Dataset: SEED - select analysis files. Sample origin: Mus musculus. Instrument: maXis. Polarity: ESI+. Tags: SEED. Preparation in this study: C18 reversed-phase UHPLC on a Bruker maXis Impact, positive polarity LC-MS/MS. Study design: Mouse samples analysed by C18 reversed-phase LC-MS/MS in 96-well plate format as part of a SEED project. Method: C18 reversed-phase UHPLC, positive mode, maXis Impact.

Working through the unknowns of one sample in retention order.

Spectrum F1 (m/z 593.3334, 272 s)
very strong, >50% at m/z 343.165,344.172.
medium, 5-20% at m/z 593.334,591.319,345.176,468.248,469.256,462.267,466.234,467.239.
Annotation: Ion C33H45N4O6+, likely [M+H]+ of C33H44N4O6; structure open.

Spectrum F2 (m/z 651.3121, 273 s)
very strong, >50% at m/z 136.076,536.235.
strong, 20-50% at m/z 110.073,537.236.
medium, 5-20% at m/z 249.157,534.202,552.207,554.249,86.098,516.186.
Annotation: By mass alone: 136.076 C8H10NO+. Possible markers: 136.076 (tyrosine immonium). No formula scored well. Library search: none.

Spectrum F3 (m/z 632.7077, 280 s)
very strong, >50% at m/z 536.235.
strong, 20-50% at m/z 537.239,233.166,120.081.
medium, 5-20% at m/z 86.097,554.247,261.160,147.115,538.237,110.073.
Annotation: By mass alone: 120.081 C8H10N+, 86.097 C5H12N+. Possible markers: 120.081 (phenylalanine immonium), 86.097 (leucine or isoleucine immonium). No formula scored well. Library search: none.
